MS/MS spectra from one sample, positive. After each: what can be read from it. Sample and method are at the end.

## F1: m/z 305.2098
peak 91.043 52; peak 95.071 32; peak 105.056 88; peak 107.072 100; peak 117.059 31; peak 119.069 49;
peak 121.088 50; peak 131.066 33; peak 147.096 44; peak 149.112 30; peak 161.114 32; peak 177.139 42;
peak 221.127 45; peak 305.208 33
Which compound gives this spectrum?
Fragments with one fitting formula: 119.069 C5H11O3+. No confident formula. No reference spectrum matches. RT = 9.6 min

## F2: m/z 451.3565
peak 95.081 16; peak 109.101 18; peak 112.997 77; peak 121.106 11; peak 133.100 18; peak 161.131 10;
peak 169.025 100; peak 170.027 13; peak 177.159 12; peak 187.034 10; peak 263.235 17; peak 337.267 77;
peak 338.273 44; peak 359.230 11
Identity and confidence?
Fragments with one fitting formula: 109.101 C8H13+. No confident formula. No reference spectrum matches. RT = 9.8 min

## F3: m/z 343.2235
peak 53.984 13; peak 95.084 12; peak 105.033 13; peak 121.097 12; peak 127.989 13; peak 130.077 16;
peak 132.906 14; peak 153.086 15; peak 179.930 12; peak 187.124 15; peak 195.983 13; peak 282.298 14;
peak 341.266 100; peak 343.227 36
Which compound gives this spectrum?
The ion is C20H32NaO3+. Another ion of the same compound would help confirm this. Much of the strong signal is not assigned to this ion. RT = 9.9 min

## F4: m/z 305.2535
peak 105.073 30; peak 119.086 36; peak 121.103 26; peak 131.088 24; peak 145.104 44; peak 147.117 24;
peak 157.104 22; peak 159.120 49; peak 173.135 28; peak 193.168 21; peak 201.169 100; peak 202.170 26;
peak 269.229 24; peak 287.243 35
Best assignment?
Neutral losses: H2O to 287.243. No confident formula. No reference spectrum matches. RT = 10.2 min

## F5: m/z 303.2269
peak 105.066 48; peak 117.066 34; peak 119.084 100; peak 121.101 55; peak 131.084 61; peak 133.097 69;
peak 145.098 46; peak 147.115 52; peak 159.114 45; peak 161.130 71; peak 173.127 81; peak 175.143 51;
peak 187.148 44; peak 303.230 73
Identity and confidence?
Fragments with one fitting formula: 121.101 C9H13+. No confident formula. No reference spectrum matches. RT = 10.6 min

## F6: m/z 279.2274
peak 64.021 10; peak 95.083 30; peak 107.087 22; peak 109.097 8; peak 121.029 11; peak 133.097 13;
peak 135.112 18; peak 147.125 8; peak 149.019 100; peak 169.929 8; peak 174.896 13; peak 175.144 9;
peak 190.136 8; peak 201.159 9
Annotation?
No confident formula. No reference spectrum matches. RT = 10.6 min

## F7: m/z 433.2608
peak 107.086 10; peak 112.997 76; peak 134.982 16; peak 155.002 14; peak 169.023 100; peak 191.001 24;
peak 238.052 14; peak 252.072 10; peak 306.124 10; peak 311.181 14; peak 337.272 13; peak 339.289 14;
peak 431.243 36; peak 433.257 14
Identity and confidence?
Fragments with one fitting formula: 169.023 C6H5N2O4+, 107.086 C8H11+. No confident formula. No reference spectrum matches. RT = 10.9 min

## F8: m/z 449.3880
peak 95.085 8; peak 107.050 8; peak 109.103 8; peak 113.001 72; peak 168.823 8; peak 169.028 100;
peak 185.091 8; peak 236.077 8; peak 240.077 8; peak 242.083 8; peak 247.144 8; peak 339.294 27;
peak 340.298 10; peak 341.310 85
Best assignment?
Fragments with one fitting formula: 107.050 C7H7O+, 95.085 C7H11+. No confident formula. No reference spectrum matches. RT = 11.3 min

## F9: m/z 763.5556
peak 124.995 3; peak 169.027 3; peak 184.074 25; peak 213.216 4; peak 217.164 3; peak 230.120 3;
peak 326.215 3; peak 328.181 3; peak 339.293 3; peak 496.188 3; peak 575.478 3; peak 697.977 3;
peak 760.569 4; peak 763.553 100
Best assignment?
Tentative composition C40H80N2O9P+. Estimated probability 0.53. RT = 11.4 min.
Assigned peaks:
763.553 = C40H80N2O9P+ (precursor)
575.478 = C33H68O5P+

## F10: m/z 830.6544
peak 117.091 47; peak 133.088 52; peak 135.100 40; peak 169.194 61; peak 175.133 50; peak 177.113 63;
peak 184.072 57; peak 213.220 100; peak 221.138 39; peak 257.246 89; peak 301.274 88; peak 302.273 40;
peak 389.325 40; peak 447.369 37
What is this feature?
Fragments with one fitting formula: 169.194 C12H25+. No confident formula. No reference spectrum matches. RT = 12.2 min

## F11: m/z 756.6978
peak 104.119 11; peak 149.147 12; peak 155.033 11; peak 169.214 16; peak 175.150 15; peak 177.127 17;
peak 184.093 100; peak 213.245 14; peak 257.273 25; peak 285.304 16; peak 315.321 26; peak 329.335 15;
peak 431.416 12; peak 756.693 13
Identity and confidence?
No confident formula. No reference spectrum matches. RT = 12.8 min

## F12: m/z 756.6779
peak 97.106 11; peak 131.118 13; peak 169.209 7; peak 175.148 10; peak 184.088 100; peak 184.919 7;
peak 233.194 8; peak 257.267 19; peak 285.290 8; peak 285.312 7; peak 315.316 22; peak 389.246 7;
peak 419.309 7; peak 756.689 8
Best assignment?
Fragments with one fitting formula: 131.118 C6H15N2O+. No confident formula. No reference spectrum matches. RT = 12.8 min

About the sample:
Organism or sample type: Homo sapiens
Instrument: maXis
Preparation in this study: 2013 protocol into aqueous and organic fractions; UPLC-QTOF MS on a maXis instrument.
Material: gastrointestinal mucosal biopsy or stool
Method: aqueous extract, maXis
Study: Human dataset
Repository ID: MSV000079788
